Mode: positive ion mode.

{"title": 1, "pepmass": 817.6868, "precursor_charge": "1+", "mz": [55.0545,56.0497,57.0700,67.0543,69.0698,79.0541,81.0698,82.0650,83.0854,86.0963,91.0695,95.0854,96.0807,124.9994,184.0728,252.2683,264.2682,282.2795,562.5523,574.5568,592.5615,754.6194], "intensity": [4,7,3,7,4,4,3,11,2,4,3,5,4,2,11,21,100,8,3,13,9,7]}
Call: Main product ions: 264.2682 C18H34N+, 252.2683 C17H34N+, 82.0650 C5H8N+. Ion formula probably C46H93N2O9+. Estimated probability 0.67. RT 550 s.

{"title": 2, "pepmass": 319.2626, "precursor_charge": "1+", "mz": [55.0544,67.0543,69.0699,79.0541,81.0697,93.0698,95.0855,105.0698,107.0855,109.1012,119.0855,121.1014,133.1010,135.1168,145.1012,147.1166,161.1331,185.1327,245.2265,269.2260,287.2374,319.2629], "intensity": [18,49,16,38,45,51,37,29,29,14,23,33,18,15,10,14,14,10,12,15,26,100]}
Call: Mass differences fit CH4O to 287.2374. Assigned ions: 121.1014 C9H13+, 95.0855 C7H11+, 93.0698 C7H9+, 81.0697 C6H9+, 79.0541 C6H7+, 67.0543 C5H7+. Tentatively the lipid FA 20:3;O methyl ester (C21H36O3, [M+H-H2O]+). Estimated probability 0.73. RT 555 s.

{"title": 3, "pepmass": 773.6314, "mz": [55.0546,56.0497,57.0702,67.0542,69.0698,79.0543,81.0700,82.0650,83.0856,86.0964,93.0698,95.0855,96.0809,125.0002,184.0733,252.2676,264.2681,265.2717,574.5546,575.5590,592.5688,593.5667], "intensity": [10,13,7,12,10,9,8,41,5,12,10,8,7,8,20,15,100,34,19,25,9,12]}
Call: Mass differences fit C6H12O6 to 593.5667. Likely the lipid HexCer 38:1;O3 (C44H85NO9, [M+H]+). The selected precursor is its M+1 isotope peak. Estimated probability 0.84. RT 550 s.

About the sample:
Sample origin: Mus musculus
MS platform: Q Exactive
Genotype: Baat knockout
Material: kidney
Extract: 70% methanol
Study: BAAT knockout mouse metabolome
